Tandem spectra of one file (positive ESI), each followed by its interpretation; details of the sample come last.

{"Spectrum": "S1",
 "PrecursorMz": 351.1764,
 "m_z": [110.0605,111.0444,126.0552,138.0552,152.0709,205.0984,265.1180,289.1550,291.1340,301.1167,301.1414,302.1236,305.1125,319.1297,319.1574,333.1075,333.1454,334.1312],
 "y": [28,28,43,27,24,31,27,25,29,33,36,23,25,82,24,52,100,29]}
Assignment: Fragments with one fitting formula: 138.0552 C7H8NO2+, 126.0552 C6H8NO2+, 111.0444 C6H7O2+, 110.0605 C6H8NO+. No formula scored well. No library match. Retention time: 38 s.

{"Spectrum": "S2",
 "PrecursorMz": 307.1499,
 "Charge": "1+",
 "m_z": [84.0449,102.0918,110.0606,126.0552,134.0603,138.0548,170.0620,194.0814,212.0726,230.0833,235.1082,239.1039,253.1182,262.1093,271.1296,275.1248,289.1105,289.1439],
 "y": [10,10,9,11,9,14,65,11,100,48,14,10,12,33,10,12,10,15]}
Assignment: Ion formula C12H23N2O7+; adduct and structure open. This scan alone may not settle the call. Retention time: 45 s.

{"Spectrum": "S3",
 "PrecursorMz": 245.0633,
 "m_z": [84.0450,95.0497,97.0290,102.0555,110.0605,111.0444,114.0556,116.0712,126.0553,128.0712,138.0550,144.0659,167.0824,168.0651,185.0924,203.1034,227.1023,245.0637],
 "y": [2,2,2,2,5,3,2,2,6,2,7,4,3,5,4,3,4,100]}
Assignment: Ion formula C8H14NaO7+; adduct and structure open. Another ion of the same compound would help confirm this. Retention time: 57 s.

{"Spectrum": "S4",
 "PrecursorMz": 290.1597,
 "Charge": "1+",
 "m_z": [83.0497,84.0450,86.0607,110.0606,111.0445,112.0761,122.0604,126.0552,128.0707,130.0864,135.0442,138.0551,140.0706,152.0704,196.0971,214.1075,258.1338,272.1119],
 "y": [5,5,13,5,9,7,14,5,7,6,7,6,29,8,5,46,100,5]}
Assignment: Likely formula C13H23NO6 ([M+H]+, ion C13H24NO6+). Confidence 0.87. Retention time: 71 s.
Peak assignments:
  258.1338 C12H20NO5+ (loss of CH4O)
  214.1075 C10H16NO4+ (loss of C3H8O2)
  196.0971 C10H14NO3+ (loss of C3H10O3)
  152.0704 C8H10NO2+
  140.0706 C7H10NO2+
  138.0551 C7H8NO2+
  135.0442 C8H7O2+
  130.0864 C6H12NO2+
  128.0707 C6H10NO2+
  126.0552 C6H8NO2+
  122.0604 C7H8NO+
  112.0761 C6H10NO+
  111.0445 C6H7O2+
  110.0606 C6H8NO+
  86.0607 C4H8NO+
  84.0450 C4H6NO+
  83.0497 C5H7O+

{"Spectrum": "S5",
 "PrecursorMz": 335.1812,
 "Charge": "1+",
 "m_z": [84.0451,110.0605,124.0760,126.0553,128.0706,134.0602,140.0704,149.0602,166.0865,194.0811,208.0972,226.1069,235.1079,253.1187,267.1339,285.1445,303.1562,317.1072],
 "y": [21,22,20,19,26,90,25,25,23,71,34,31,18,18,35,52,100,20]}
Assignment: Ion formula probably C14H27N2O7+. Another ion of the same compound would help confirm this. Confidence 0.88. Retention time: 83 s.
Peak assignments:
  303.1562 C13H23N2O6+ (loss of CH4O)
  285.1445 C13H21N2O5+ (loss of CH6O2)
  267.1339 C13H19N2O4+ (loss of CH8O3)
  253.1187 C12H17N2O4+ (loss of C2H10O3)
  235.1079 C12H15N2O3+
  208.0972 C11H14NO3+
  166.0865 C9H12NO2+
  149.0602 C9H9O2+
  140.0704 C7H10NO2+
  134.0602 C8H8NO+
  128.0706 C6H10NO2+
  126.0553 C6H8NO2+
  124.0760 C7H10NO+
  110.0605 C6H8NO+
  84.0451 C4H6NO+

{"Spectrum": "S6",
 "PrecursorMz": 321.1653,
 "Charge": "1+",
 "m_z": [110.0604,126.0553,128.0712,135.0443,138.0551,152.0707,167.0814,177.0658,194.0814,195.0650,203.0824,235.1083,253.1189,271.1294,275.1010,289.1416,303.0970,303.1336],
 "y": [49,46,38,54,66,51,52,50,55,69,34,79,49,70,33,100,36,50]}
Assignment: Likely formula C13H24N2O7 ([M+H]+, ion C13H25N2O7+). Confidence 0.89. Retention time: 86 s.
Peak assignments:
  275.1010 C11H17NO7+•
  271.1294 C12H19N2O5+ (loss of CH6O2)
  253.1189 C12H17N2O4+ (loss of CH8O3)
  235.1083 C12H15N2O3+ (loss of CH10O4)
  203.0824 C11H11N2O2+
  195.0650 C10H11O4+
  194.0814 C10H12NO3+
  167.0814 C8H11N2O2+
  152.0707 C8H10NO2+
  138.0551 C7H8NO2+
  135.0443 C8H7O2+
  128.0712 C6H10NO2+
  126.0553 C6H8NO2+
  110.0604 C6H8NO+

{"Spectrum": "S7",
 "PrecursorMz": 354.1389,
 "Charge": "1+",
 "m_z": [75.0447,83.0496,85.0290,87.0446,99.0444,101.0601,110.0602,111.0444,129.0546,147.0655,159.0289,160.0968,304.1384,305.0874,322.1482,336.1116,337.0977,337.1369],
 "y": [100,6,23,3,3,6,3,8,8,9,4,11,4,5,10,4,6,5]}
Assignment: Tentatively COC1OC(C)C(O)C(O)C1OC1OC(C(=O)O)=CC(O)C1O or a related isomer (C13H20O10, [M+NH4]+). Confidence 0.50. Retention time: 90 s.
Peak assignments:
  305.0874 C12H17O9+ (loss of CH7NO)
  160.0968 C7H14NO3+
  147.0655 C6H11O4+
  129.0546 C6H9O3+
  111.0444 C6H7O2+
  101.0601 C5H9O2+
  85.0290 C4H5O2+
  83.0496 C5H7O+
  75.0447 C3H7O2+

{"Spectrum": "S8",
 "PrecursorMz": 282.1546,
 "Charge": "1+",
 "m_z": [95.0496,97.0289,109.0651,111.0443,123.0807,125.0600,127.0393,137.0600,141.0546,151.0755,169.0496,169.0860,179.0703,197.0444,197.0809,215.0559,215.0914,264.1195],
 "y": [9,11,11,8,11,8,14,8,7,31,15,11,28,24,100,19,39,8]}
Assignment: Ion formula probably C11H24NO7+. Confidence 0.76. Retention time: 91 s.
Peak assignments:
  215.0914 C10H15O5+ (loss of CH9NO2)
  197.0809 C10H13O4+ (loss of CH11NO3)
  179.0703 C10H11O3+
  169.0860 C9H13O3+
  169.0496 C8H9O4+
  151.0755 C9H11O2+
  141.0546 C7H9O3+
  137.0600 C8H9O2+
  127.0393 C6H7O3+
  125.0600 C7H9O2+
  123.0807 C8H11O+
  111.0443 C6H7O2+
  109.0651 C7H9O+
  97.0289 C5H5O2+
  95.0496 C6H7O+

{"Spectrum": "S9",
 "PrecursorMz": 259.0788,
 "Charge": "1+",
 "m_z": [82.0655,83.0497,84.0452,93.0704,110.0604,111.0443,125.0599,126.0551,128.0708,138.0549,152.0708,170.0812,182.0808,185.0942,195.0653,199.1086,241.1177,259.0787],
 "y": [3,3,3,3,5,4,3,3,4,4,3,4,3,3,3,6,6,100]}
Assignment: Ion formula C9H16NaO7+; adduct and structure open. Another ion of the same compound would help confirm this. Retention time: 93 s.

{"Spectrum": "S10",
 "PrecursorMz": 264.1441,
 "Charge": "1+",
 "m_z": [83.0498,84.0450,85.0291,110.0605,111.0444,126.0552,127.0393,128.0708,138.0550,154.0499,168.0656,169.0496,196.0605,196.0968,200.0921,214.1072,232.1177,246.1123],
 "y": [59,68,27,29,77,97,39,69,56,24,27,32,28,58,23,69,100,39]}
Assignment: Likely formula C11H21NO6 ([M+H]+, ion C11H22NO6+). Likely class: Organooxygen compounds. Confidence 0.90. Retention time: 95 s.
Peak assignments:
  232.1177 C10H18NO5+ (loss of CH4O)
  214.1072 C10H16NO4+ (loss of CH6O2)
  200.0921 C9H14NO4+ (loss of C2H8O2)
  196.0968 C10H14NO3+ (loss of CH8O3)
  169.0496 C8H9O4+ (loss of C3H13NO2)
  168.0656 C8H10NO3+ (loss of C3H12O3)
  138.0550 C7H8NO2+
  128.0708 C6H10NO2+
  127.0393 C6H7O3+
  126.0552 C6H8NO2+
  111.0444 C6H7O2+
  110.0605 C6H8NO+
  85.0291 C4H5O2+
  84.0450 C4H6NO+
  83.0498 C5H7O+

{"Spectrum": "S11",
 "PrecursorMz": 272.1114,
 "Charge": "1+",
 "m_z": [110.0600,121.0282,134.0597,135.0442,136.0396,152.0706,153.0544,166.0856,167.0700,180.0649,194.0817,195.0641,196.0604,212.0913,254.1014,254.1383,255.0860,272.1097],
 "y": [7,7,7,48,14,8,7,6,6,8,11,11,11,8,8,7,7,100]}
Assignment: Precursor loses NH3 to 255.0860, H2O to 254.1014, C2H4O2 to 212.0913, C6H10O5 to 110.0600. Fragments with one fitting formula: 110.0600 C6H8NO+. No formula scored well. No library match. Retention time: 99 s.

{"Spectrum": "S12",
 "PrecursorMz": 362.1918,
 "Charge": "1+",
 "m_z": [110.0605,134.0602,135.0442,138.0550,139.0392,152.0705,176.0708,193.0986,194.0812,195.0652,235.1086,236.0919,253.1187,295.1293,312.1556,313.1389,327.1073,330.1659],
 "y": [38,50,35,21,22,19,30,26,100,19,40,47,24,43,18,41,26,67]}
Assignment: Precursor loses CH4O to 330.1659. Ranked ion formulas (unconfirmed): C15H28N3O7+ 0.88. If C15H28N3O7+: fragment formulas: 330.1659 C14H24N3O6+, 312.1556 C14H22N3O5+, 295.1293 C14H19N2O5+, 253.1187 C12H17N2O4+, 236.0919 C12H14NO4+, 235.1086 C12H15N2O3+, 195.0652 C10H11O4+, 194.0812 C10H12NO3+, 193.0986 C10H13N2O2+, 176.0708 C10H10NO2+, 152.0705 C8H10NO2+, 139.0392 C7H7O3+, 138.0550 C7H8NO2+, 135.0442 C8H7O2+, 134.0602 C8H8NO+, 110.0605 C6H8NO+. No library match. Retention time: 100 s.

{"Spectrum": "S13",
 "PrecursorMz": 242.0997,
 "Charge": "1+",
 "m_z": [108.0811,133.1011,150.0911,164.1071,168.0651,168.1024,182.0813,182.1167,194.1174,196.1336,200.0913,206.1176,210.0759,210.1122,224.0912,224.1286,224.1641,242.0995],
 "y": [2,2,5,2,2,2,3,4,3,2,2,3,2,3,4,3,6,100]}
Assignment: Ion formula C9H17NNaO5+; adduct and structure open. Another ion of the same compound would help confirm this. Retention time: 103 s.

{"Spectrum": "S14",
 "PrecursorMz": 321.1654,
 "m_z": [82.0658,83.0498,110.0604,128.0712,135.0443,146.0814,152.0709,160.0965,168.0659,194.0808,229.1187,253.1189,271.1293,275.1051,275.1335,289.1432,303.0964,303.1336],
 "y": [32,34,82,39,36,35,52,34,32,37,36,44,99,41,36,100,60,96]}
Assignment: Ion formula probably C13H25N2O7+. This spectrum alone may not be enough to confirm it. Confidence 0.56. Retention time: 118 s.
Peak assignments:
  271.1293 C12H19N2O5+ (loss of CH6O2)
  253.1189 C12H17N2O4+ (loss of CH8O3)
  229.1187 C10H17N2O4+ (loss of C3H8O3)
  194.0808 C10H12NO3+
  168.0659 C8H10NO3+
  160.0965 C7H14NO3+
  152.0709 C8H10NO2+
  146.0814 C6H12NO3+
  135.0443 C8H7O2+
  128.0712 C6H10NO2+
  110.0604 C6H8NO+
  83.0498 C5H7O+
  82.0658 C5H8N+

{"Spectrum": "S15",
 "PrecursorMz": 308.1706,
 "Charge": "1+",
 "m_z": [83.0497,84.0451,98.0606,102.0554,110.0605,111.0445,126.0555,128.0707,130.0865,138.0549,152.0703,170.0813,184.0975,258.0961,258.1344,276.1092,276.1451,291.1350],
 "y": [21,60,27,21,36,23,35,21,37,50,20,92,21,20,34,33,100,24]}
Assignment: Precursor loses CH4O to 276.1451. Fragments with one fitting formula: 130.0865 C6H12NO2+, 128.0707 C6H10NO2+, 102.0554 C4H8NO2+, 98.0606 C5H8NO+, 84.0451 C4H6NO+, 83.0497 C5H7O+. Ranked ion formulas (unconfirmed): C13H26NO7+ 0.33. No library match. Retention time: 121 s.

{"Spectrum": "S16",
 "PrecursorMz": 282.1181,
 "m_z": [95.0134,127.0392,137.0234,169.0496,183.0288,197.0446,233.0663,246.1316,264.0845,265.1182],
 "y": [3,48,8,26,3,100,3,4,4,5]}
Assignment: Likely formula C10H16O8 ([M+NH4]+, ion C10H20NO8+). Confidence 0.88. Retention time: 124 s.
Peak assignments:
  197.0446 C9H9O5+ (loss of CH11NO3)
  169.0496 C8H9O4+
  137.0234 C7H5O3+
  127.0392 C6H7O3+

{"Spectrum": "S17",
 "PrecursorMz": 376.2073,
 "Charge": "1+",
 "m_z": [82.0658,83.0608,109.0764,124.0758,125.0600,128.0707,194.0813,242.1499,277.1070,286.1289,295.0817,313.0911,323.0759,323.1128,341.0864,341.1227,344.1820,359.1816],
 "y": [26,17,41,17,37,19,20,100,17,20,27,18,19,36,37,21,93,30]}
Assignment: Precursor loses NH3 to 359.1816, CH4O to 344.1820. Ranked ion formulas (unconfirmed): C16H30N3O7+ 0.89. If C16H30N3O7+: fragment formulas: 359.1816 C16H27N2O7+, 344.1820 C15H26N3O6+, 286.1289 C13H20NO6+, 242.1499 C11H20N3O3+, 194.0813 C10H12NO3+, 128.0707 C6H10NO2+, 125.0600 C7H9O2+, 124.0758 C7H10NO+, 109.0764 C6H9N2+, 83.0608 C4H7N2+, 82.0658 C5H8N+. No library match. Retention time: 136 s.

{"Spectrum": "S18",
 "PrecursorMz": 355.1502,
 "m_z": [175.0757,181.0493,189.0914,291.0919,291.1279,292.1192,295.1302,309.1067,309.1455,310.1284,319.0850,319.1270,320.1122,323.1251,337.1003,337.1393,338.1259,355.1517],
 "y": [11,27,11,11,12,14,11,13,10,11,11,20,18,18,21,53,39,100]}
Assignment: Ion formula probably C16H23N2O7+. Another ion of the same compound would help confirm this. Confidence 0.88. Retention time: 145 s.
Peak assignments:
  355.1517 precursor
  337.1393 C16H21N2O6+ (loss of H2O)
  323.1251 C15H19N2O6+ (loss of CH4O)
  310.1284 C15H20NO6+ (loss of CH3NO)
  309.1455 C15H21N2O5+ (loss of CH2O2)
  295.1302 C14H19N2O5+ (loss of C2H4O2)
  292.1192 C15H18NO5+ (loss of CH5NO2)
  189.0914 C12H13O2+
  181.0493 C9H9O4+
  175.0757 C11H11O2+

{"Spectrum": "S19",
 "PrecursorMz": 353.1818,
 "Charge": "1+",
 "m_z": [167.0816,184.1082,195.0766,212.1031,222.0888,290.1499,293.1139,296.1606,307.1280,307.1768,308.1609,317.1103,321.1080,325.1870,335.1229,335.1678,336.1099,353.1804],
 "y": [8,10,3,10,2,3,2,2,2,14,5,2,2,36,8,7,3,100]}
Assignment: Precursor loses CO to 325.1870, CH3NO to 308.1609, CH2O2 to 307.1768. Ranked ion formulas (unconfirmed): C16H25N4O5+ 0.88. Top candidate: [M+H]+ of C16H24N4O5. If C16H25N4O5+: main product ions: 325.1870 C15H25N4O4+, 308.1609 C15H22N3O4+, 307.1768 C15H23N4O3+, 296.1606 C14H22N3O4+, 293.1139 C14H17N2O5+, 290.1499 C15H20N3O3+, 212.1031 C9H14N3O3+, 195.0766 C9H11N2O3+, 184.1082 C8H14N3O2+, 167.0816 C8H11N2O2+. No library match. Retention time: 152 s.

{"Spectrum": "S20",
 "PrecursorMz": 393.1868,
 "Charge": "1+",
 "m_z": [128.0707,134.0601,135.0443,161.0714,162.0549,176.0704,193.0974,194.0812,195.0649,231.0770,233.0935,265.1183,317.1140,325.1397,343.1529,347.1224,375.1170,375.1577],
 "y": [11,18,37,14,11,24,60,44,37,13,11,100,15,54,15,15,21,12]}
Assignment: Fragments with one fitting formula: 128.0707 C6H10NO2+. Ranked ion formulas (unconfirmed): C16H29N2O9+ 0.39. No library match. Retention time: 155 s.

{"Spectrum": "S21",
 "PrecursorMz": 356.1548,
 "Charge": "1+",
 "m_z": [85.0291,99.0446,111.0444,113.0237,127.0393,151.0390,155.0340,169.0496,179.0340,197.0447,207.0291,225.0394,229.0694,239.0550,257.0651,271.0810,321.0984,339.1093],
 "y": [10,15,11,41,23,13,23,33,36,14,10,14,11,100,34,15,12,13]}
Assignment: Likely calcium adduct ion: CaC13H32O6S+. Confidence 0.72. Retention time: 163 s.

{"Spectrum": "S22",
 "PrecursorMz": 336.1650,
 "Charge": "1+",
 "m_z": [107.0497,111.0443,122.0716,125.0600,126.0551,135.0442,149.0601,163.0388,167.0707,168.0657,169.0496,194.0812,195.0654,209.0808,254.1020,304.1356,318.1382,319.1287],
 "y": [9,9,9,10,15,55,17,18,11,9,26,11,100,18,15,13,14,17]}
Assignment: Likely calcium adduct ion: CaC9H29N4O5Na+. Confidence 0.53. Retention time: 167 s.

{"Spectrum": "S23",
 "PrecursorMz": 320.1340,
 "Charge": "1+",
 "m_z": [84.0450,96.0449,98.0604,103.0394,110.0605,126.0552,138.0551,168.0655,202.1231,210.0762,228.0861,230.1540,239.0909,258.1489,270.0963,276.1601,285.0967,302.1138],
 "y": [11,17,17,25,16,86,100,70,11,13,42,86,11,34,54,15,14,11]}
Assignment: Ion formula probably C13H22NO8+. Confidence 0.51. Retention time: 168 s.
Peak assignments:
  285.0967 C13H17O7+ (loss of H2O + NH3)
  210.0762 C10H12NO4+
  168.0655 C8H10NO3+
  138.0551 C7H8NO2+
  126.0552 C6H8NO2+
  110.0605 C6H8NO+
  103.0394 C4H7O3+
  98.0604 C5H8NO+
  96.0449 C5H6NO+
  84.0450 C4H6NO+

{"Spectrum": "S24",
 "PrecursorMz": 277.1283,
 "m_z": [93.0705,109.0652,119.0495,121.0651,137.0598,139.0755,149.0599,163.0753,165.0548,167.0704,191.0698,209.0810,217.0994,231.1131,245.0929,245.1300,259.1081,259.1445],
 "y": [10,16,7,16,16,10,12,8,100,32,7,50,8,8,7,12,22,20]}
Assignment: Fragments with one fitting formula: 109.0652 C7H9O+, 93.0705 C7H9+. No formula scored well. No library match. Retention time: 178 s.

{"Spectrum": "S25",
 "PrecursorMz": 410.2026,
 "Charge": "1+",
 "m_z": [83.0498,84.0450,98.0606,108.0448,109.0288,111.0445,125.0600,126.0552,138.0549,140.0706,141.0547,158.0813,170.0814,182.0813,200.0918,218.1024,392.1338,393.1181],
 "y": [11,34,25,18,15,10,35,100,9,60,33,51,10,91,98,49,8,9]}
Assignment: Ranked ion formulas (unconfirmed): C17H32NO10+ 0.55. If C17H32NO10+: assigned ions: 218.1024 C9H16NO5+, 200.0918 C9H14NO4+, 182.0813 C9H12NO3+, 170.0814 C8H12NO3+, 158.0813 C7H12NO3+, 141.0547 C7H9O3+, 125.0600 C7H9O2+, 111.0445 C6H7O2+, 109.0288 C6H5O2+, 83.0498 C5H7O+. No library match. Retention time: 179 s.

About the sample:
Source given for the study: environmental samples
MS platform: Q Exactive
Preparation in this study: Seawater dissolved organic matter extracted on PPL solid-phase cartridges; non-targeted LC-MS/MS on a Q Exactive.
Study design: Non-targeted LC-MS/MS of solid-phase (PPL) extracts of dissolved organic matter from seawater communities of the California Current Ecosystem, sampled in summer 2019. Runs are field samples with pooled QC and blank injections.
Extract: PPL solid-phase extraction
Material: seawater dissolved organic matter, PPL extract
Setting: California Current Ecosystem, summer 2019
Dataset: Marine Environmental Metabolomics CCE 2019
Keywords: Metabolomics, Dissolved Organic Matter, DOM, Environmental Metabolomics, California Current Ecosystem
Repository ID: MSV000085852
